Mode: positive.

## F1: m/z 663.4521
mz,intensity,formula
110.8700,12,
136.0626,16,
137.0569,11,
210.0532,10,
219.8896,10,
240.2315,10,
245.1773,10,
293.2430,9,
304.1509,10,
333.1135,11,
340.9379,10,
344.1830,13,
361.9128,11,
365.0054,12,
379.9910,12,
383.1338,9,
439.2053,19,C26H32O4P+
440.2195,15,
465.0441,9,
494.0555,10,
495.2653,100,C30H40O4P+
496.2608,28,
496.3077,20,
497.2628,25,
550.3892,11,
551.3249,57,C34H48O4P+
551.4064,10,
552.3345,24,
563.5535,10,
569.4253,10,
605.0259,10,
607.3917,35,C38H56O4P+
607.6594,10,
608.3905,21,
609.4249,10,
663.4614,17,
Interpretation: C42H64O4P+; most likely C42H63O4P as [M+H]+. No structure assigned. Class: Organic phosphoric acids and derivatives. Estimated probability 0.82. Observed at 8.1 min.
Structure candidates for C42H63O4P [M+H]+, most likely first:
- Tris(2,4-di-tert-butylphenyl)phosphate, CC(C)(C)c1ccc(OP(=O)(Oc2ccc(C(C)(C)C)cc2C(C)(C)C)Oc2ccc(C(C)(C)C)cc2C(C)(C)C)c(C(C)(C)C)c1, p=43%
- tris(2,6-ditert-butylphenyl) phosphate, CC(C)(C)c1cccc(C(C)(C)C)c1OP(=O)(Oc1c(C(C)(C)C)cccc1C(C)(C)C)Oc1c(C(C)(C)C)cccc1C(C)(C)C, p=6%
- something else, p=51%

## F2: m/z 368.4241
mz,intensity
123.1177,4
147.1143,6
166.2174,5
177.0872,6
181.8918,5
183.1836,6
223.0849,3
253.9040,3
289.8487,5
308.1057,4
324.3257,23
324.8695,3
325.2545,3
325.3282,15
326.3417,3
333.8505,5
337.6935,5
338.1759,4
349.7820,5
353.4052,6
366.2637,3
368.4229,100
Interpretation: Tentative composition C25H54N+. This scan alone may not settle the call. Observed at 8.5 min.

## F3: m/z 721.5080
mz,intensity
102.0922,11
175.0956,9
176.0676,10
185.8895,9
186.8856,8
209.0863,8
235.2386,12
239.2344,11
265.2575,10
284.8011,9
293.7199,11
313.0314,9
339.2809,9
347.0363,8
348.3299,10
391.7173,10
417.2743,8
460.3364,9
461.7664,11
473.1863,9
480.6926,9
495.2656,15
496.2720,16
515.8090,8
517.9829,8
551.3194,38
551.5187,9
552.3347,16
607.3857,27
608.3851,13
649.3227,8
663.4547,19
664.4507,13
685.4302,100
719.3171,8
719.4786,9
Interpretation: Tentative composition C44H70N2O4P+. This ion alone may not settle the call. Observed at 8.8 min.

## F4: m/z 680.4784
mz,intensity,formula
81.0837,12,
97.0991,14,
207.1334,13,
244.8477,13,
282.8520,11,
288.9290,11,
316.9512,11,
324.9177,11,
339.2554,12,
371.1537,12,
439.2029,18,C26H32O4P+
439.2950,13,C25H44O4P+
464.7316,12,
494.9931,12,
495.2669,40,C30H40O4P+
496.2711,37,
550.0539,14,
551.1008,18,
551.3289,100,C34H48O4P+
552.3311,53,
553.3307,18,
553.4393,12,
555.3630,12,
598.0493,14,
607.2532,12,
607.3874,98,C38H56O4P+
608.3934,28,
609.3975,21,
612.7473,12,
652.7822,11,
663.4497,56,C42H64O4P+
663.6111,15,
664.4563,38,
677.2808,13,
677.4050,13,
677.4567,12,
Interpretation: Likely Tris(2,4-di-tert-butylphenyl)phosphate, CC(C)(C)c1ccc(OP(=O)(Oc2ccc(C(C)(C)C)cc2C(C)(C)C)Oc2ccc(C(C)(C)C)cc2C(C)(C)C)c(C(C)(C)C)c1 (C42H63O4P, [M+NH4]+). Estimated probability 0.79. Observed at 8.8 min.
Structure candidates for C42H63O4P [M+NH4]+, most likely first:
- Tris(2,4-di-tert-butylphenyl)phosphate, CC(C)(C)c1ccc(OP(=O)(Oc2ccc(C(C)(C)C)cc2C(C)(C)C)Oc2ccc(C(C)(C)C)cc2C(C)(C)C)c(C(C)(C)C)c1, p=79%
- something else, p=21%

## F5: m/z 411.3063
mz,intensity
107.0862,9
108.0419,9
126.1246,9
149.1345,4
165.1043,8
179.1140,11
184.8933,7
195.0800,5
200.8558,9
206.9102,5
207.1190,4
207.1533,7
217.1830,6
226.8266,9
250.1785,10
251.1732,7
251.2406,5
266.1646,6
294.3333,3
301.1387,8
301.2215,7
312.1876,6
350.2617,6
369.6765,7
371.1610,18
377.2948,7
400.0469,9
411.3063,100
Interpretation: Tentative composition C22H44NaO5+. This ion alone may not settle the call. Observed at 9.0 min.

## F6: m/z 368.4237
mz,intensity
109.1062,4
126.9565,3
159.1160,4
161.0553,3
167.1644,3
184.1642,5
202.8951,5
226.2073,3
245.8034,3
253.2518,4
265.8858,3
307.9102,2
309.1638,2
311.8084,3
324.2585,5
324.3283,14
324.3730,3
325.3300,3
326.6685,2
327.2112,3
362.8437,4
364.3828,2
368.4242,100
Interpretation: Tentative composition C25H54N+. This scan alone may not settle the call. Observed at 9.0 min.

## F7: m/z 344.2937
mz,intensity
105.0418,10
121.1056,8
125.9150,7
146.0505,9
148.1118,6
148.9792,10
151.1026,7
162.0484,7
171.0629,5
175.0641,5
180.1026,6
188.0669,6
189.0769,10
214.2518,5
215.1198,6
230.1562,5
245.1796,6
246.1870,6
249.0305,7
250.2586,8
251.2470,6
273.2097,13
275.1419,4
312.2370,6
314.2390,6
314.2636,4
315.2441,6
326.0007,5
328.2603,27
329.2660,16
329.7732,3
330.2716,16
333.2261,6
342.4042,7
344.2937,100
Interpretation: Tentative composition C23H38NO+. This scan alone may not settle the call. Observed at 10.3 min.

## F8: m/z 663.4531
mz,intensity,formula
86.0995,11,
134.0735,9,
217.1656,9,
220.1758,12,
232.1328,10,
241.8860,8,
251.0863,8,C20H11+
273.2097,9,
285.8084,9,
286.2152,9,
295.1150,9,
311.2926,15,
328.1759,10,
340.3033,10,
344.2127,9,
345.1670,12,
403.2384,15,C24H36O3P+
418.2454,10,
432.5214,10,
439.1991,10,C26H32O4P+
458.3127,9,
493.2299,10,
495.2710,15,
496.2640,19,
496.3296,10,
511.5653,12,
551.3257,100,C34H48O4P+
552.3311,53,
553.3268,15,
607.3876,97,C38H56O4P+
607.4848,12,
608.3896,42,
610.4185,9,
622.4648,8,
660.5251,9,
663.4572,76,precursor
Interpretation: C42H64O4P+; most likely C42H63O4P as [M+H]+. No structure assigned. Class: Organic phosphoric acids and derivatives. Estimated probability 0.83. Observed at 10.3 min.
Structure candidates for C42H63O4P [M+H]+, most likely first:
- Tris(2,4-di-tert-butylphenyl)phosphate, CC(C)(C)c1ccc(OP(=O)(Oc2ccc(C(C)(C)C)cc2C(C)(C)C)Oc2ccc(C(C)(C)C)cc2C(C)(C)C)c(C(C)(C)C)c1, p=43%
- tris(2,6-ditert-butylphenyl) phosphate, CC(C)(C)c1cccc(C(C)(C)C)c1OP(=O)(Oc1c(C(C)(C)C)cccc1C(C)(C)C)Oc1c(C(C)(C)C)cccc1C(C)(C)C, p=3%
- something else, p=54%

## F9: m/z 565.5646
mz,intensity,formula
117.0900,5,C6H13O2+
118.8519,6,
133.0993,6,
137.9731,4,
160.9999,4,
175.0273,5,
176.0659,8,
177.1693,5,
185.1558,5,
205.2466,5,
217.0806,5,
250.8691,5,
252.1396,5,
267.2622,5,
279.1795,5,
280.1403,5,
281.2941,15,C18H37N2+
282.2793,100,C18H36NO+
283.2805,21,
299.3041,40,C18H39N2O+
302.3120,6,
307.1139,6,
308.6818,6,
309.3250,12,C20H41N2+
310.3104,88,C20H40NO+
311.3116,22,
312.3187,11,
327.3390,34,
329.2427,5,
363.1721,5,
399.1928,4,
447.2975,5,
549.4385,5,
562.3273,8,
563.3698,7,
565.5623,5,precursor
Interpretation: [M+H]+ of C36H72N2O2; probably N-[2-(hexadecanoylamino)ethyl]octadecanamide, CCCCCCCCCCCCCCCCCC(=O)NCCNC(=O)CCCCCCCCCCCCCCC or a near isomer. Class: Fatty Acyls. This scan alone may not settle the call. Estimated probability 0.72. Observed at 10.5 min.
Structure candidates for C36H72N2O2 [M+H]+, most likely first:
- N-[2-(hexadecanoylamino)ethyl]octadecanamide, CCCCCCCCCCCCCCCCCC(=O)NCCNC(=O)CCCCCCCCCCCCCCC, p=72%
- something else, p=28%

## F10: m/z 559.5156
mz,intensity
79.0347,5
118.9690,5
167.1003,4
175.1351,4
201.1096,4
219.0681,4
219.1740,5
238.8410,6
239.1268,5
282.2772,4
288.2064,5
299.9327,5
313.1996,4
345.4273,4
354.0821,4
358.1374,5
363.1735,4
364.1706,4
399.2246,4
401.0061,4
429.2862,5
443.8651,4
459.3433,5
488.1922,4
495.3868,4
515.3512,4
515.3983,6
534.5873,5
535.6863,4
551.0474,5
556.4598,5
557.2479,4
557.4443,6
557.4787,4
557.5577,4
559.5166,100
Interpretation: Tentative composition C34H68N2NaO2+. This ion alone may not settle the call. Observed at 10.6 min.

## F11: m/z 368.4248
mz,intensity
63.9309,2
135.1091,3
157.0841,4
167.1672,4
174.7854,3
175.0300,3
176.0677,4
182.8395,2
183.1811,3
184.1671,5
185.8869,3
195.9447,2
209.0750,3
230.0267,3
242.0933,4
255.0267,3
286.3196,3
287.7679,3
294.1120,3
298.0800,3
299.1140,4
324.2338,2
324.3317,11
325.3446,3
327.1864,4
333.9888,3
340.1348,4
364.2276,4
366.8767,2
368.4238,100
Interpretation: Tentative composition C25H54N+. Observed at 12.7 min.

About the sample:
Study organism: Homo sapiens
Instrument: maXis
Preparation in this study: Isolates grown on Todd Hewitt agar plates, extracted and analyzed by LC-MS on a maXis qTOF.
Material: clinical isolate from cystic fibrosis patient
Medium: Todd Hewitt agar
Dataset: CF Strains Todd Hewitt Agar
Repository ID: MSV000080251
